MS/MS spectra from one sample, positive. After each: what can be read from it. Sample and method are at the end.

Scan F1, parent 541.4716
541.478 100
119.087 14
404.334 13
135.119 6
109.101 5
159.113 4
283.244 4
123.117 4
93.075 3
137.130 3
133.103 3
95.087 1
Fragments with one fitting formula: 159.113 C7H15N2O2+, 123.117 C9H15+, 109.101 C8H13+. No confident formula. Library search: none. tR 9.6 min.

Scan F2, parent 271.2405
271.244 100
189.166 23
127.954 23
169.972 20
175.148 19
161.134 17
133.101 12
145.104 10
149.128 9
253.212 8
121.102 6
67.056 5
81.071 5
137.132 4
Ion formula probably C20H31+. A better scan would help confirm this. tR 10.9 min.

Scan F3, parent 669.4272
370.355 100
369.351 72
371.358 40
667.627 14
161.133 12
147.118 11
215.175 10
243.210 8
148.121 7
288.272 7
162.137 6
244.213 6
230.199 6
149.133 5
Fragments with one fitting formula: 161.133 C12H17+, 149.133 C11H17+. No confident formula. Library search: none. tR 10.7 min.

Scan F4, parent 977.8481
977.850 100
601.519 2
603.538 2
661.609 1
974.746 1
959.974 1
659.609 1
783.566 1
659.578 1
C62H114NaO6+; most likely C62H114O6 as [M+Na]+. No structure assigned. tR 11.1 min.

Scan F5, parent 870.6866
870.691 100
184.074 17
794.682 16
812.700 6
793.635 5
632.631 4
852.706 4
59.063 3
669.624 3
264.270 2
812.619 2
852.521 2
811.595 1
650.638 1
A weak lead: PC 42:3, C50H94NO8P, [M+H]+. The selected precursor is its M+2 isotope peak. tR 8.3 min.

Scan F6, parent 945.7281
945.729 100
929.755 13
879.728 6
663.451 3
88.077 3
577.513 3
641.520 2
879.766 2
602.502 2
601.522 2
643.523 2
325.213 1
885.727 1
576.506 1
The ion is C59H102KO6+. Another ion of the same compound would help confirm this. tR 10.4 min.

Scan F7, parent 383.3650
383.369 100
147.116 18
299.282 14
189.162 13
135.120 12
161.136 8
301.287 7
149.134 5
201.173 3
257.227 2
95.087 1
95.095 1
The ion is C28H47+. A better scan would help confirm this. tR 10.7 min.

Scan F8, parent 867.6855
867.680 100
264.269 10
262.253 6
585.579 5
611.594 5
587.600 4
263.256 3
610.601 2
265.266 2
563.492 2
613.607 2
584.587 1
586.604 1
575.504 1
The ion is C53H96KO6+. Another ion of the same compound would help confirm this. tR 10.2 min.

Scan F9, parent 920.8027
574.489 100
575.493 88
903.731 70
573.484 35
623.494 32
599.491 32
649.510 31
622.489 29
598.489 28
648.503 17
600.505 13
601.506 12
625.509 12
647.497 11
Ion formula probably C60H106NO5+. Another ion of the same compound would help confirm this. tR 9.8 min.

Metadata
Source given for the study: Homo sapiens/Rattus norvegicus
Sample metadata: method: QTOF positive mode
Project: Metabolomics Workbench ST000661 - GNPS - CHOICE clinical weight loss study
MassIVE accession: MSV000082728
